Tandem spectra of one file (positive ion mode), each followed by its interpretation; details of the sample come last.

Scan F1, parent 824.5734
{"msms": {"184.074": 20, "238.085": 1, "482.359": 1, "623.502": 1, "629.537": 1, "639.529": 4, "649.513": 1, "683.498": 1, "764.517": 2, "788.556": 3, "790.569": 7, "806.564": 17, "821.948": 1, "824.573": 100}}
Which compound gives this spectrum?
Precursor loses H2O to 806.564, 2 H2O to 788.556. No confident formula. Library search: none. Elutes at 5.7 min.

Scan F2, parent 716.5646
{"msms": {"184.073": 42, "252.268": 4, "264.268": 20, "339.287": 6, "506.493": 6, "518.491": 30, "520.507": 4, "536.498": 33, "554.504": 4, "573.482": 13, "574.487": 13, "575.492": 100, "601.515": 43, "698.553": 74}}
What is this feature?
No confident formula. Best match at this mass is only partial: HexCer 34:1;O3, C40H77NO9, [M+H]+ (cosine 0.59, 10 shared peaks). Elutes at 5.9 min.

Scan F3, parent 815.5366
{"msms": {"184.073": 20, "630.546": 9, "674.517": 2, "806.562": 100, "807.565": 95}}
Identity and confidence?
Best ion formula, uncertain: C47H77NO8P+. What was isolated is the M+1 isotope of that ion. Elutes at 6.1 min.

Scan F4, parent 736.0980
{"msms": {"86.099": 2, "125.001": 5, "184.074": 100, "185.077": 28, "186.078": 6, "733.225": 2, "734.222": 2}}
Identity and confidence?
Tentative formulas, best first: C22H32N3O21P2+ (78% of fragment height). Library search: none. Elutes at 6.7 min.

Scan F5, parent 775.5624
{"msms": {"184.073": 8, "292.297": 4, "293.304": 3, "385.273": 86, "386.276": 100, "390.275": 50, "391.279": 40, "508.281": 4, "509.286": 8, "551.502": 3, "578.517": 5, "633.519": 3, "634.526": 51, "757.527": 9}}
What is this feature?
Best ion formula, uncertain: C44H80NaO9+. This ion alone may not settle the call. Elutes at 6.7 min.

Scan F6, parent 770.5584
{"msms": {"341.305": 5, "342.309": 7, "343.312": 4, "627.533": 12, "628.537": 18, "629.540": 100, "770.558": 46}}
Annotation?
The ion is C43H79NO8P+. Class: Glycerophospholipids. What was isolated is the M+2 isotope of that ion. Elutes at 7.1 min.

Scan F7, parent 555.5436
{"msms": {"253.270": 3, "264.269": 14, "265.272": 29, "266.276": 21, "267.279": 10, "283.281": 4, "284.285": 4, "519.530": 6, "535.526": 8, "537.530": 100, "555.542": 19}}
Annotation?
Best ion formula, uncertain: C34H71N2O3+. This ion alone may not settle the call. Elutes at 7.1 min.

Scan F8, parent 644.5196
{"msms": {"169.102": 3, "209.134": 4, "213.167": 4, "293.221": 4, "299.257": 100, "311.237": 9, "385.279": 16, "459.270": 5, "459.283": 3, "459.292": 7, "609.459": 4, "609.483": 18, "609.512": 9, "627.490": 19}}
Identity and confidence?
Best ion formula, uncertain: C40H70NO5+. Elutes at 7.1 min.
Peak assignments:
- 311.237 = C22H31O+
- 299.257 = C18H35O3+

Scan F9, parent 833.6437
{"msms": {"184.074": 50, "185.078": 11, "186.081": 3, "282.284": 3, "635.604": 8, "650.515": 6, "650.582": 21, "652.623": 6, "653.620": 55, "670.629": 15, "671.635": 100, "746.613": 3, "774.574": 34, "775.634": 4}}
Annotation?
Tentatively the lipid SM 42:3;O2 (C47H91N2O6P, [M+Na]+). A better scan would help confirm this. Elutes at 7.7 min.
Peak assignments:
- 775.634 = C46H89NaO5P+ loss of CH2N2O
- 774.574 = C44H82NNaO6P+ loss of C3H9N

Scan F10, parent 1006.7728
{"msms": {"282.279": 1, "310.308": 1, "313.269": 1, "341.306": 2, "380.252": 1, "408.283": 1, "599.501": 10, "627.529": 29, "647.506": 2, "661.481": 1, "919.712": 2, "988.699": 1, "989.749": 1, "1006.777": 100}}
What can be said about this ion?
Best ion formula, uncertain: C59H109NO9P+. Elutes at 8.7 min.
Peak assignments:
- 1006.777 = precursor
- 919.712 = C55H100O8P+ loss of C4H9NO
- 599.501 = C39H67O4+
- 341.306 = C21H41O3+

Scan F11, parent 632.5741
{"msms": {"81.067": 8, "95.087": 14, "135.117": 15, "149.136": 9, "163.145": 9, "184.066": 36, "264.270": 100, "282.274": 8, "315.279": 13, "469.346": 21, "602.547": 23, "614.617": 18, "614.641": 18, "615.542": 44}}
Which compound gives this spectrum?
By mass alone: 135.117 C10H15+. No confident formula. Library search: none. Elutes at 9.2 min.

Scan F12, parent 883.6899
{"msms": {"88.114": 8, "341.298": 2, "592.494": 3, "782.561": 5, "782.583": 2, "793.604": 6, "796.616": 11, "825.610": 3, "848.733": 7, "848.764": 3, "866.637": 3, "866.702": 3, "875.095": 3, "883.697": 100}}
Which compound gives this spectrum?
Best ion formula, uncertain: C50H96N2O8P+. This ion alone may not settle the call. Elutes at 9.2 min.

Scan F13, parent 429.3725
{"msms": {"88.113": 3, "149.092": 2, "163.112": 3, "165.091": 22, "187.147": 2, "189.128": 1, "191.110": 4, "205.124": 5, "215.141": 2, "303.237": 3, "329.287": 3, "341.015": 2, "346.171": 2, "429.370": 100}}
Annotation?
By mass alone: 149.092 C5H13N2O3+, 88.113 C5H14N+. No confident formula. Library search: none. Elutes at 9.2 min.

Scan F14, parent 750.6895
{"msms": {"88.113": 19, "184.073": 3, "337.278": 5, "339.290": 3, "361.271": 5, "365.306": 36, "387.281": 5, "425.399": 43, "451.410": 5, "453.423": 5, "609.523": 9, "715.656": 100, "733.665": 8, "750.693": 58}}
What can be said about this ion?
Best ion formula, uncertain: C47H92NO5+. A better scan would help confirm this. Elutes at 9.6 min.
Peak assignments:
- 750.693 = precursor
- 715.656 = C47H87O4+ loss of H2O + NH3
- 425.399 = C27H53O3+
- 365.306 = C23H41O3+

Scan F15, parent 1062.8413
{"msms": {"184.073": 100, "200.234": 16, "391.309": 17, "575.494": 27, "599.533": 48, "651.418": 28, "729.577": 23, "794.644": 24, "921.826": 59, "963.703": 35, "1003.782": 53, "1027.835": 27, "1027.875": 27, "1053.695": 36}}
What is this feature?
Precursor loses C2H8NO4P to 921.826. No confident formula. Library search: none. Elutes at 9.8 min.

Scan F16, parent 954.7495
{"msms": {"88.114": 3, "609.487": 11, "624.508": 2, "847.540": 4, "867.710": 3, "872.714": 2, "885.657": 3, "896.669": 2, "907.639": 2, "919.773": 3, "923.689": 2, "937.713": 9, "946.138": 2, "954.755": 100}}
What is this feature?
Best ion formula, uncertain: C62H100NO6+. Elutes at 9.9 min.

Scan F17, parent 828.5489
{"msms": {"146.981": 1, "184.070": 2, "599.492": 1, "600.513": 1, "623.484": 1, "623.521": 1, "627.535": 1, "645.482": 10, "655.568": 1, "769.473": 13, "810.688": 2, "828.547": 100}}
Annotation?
Likely formula C46H80NO8P ([M+Na]+, ion C46H80NNaO8P+). Class: Glycerophospholipids. Elutes at 9.9 min.
Peak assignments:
- 828.547 = precursor
- 769.473 = C43H71NaO8P+ loss of C3H9N
- 146.981 = C2H5NaO4P+

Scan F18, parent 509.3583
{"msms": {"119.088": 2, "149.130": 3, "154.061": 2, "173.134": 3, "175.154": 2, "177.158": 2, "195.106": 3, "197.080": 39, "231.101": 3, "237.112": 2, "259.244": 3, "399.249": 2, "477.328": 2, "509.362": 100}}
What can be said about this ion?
Best ion formula, uncertain: C33H49O4+. Elutes at 10.0 min.
Peak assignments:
- 509.362 = precursor
- 259.244 = C19H31+
- 237.112 = C13H17O4+
- 231.101 = C14H15O3+
- 197.080 = C10H13O4+

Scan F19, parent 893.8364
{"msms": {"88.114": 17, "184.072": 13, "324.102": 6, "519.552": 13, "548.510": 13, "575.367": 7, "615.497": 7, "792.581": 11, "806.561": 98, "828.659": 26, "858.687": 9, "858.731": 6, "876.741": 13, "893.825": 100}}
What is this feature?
Best ion formula, uncertain: C56H110NO6+. What was isolated is the M+1 isotope of that ion. Elutes at 10.4 min.

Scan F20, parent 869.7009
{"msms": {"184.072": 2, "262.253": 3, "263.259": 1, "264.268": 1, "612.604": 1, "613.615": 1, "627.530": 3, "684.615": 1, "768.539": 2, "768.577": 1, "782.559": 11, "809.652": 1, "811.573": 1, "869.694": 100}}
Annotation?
Best ion formula, uncertain: C53H98KO6+. This ion alone may not settle the call. Elutes at 10.4 min.

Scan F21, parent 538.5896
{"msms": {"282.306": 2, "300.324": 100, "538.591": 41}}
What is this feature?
The ion is C36H76NO+. Class: Organonitrogen compounds. A better scan would help confirm this. Elutes at 10.8 min.
Peak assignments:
- 538.591 = precursor
- 300.324 = C19H42NO+

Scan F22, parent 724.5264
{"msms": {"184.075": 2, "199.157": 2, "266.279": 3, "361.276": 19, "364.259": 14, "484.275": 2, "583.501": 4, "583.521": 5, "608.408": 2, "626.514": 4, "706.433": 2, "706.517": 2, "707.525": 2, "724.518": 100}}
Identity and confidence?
Precursor loses H2O to 706.517. No confident formula. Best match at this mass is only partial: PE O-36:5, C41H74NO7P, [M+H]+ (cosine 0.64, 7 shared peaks). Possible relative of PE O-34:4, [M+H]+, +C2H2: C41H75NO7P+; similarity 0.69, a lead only. Elutes at 10.8 min.

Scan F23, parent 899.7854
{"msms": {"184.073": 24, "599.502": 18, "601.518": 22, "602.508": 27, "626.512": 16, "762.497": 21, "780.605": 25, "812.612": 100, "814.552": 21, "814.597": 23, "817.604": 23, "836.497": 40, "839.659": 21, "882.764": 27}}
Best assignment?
Best ion formula, uncertain: C57H104NO6+. What was isolated is the M+1 isotope of that ion. Elutes at 11.1 min.

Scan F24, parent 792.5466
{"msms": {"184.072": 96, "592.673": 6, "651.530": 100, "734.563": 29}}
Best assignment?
Best ion formula, uncertain: C45H79NO8P+. Class: Glycerophospholipids. Elutes at 11.2 min.
Peak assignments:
- 734.563 = C44H79O6P+•

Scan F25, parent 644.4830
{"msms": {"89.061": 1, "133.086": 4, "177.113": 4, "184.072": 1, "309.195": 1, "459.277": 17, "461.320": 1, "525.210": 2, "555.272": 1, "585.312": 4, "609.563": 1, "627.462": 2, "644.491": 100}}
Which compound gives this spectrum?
Precursor loses NH3 to 627.462. Tentative formulas, best first: C39H66NO6+ (60% of fragment height). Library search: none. Elutes at 12.5 min.

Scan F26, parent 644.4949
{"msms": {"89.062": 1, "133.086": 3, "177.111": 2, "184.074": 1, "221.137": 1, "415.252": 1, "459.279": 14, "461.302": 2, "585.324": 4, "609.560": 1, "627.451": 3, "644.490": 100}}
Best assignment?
Likely formula C32H66O11 ([M+NH4]+, ion C32H70NO11+). Elutes at 12.9 min.
Peak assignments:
- 644.490 = precursor
- 459.279 = C20H43O11+ loss of C12H27N
- 177.111 = C8H17O4+
- 133.086 = C6H13O3+
Ranked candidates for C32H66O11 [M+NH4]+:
- CCCCCCCCCCCCOCCOCCOCCOCCOCCOCCOCCOCCOCCOCCO: 18%
- CCCCCCCCCCC(C)OCCOCCOCCOCCOCCOCCOCCOCCOCCOCCO (in silico): 3%
- not listed: 79%

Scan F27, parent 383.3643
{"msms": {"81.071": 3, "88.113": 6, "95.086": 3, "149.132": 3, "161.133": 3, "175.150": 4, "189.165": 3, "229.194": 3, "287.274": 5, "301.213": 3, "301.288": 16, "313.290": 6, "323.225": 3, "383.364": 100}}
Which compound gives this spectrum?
By mass alone: 161.133 C12H17+, 95.086 C7H11+, 88.113 C5H14N+, 81.071 C6H9+. No confident formula. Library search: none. Elutes at 13.4 min.

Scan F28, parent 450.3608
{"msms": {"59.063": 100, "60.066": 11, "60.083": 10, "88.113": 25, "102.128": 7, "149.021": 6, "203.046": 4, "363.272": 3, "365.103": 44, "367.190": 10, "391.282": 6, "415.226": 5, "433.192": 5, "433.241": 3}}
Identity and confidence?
By mass alone: 102.128 C6H16N+, 88.113 C5H14N+. No confident formula. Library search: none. Elutes at 13.4 min.

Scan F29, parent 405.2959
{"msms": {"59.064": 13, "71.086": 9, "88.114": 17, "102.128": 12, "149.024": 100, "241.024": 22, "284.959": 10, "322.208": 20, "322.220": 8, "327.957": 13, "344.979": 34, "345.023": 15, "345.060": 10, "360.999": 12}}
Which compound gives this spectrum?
By mass alone: 102.128 C6H16N+, 71.086 C5H11+. No confident formula. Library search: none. Elutes at 13.6 min.

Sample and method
Species: Mus musculus
Genotype: db/db
Material: kidney
Enos background: +/+
Health: diabetic
Title: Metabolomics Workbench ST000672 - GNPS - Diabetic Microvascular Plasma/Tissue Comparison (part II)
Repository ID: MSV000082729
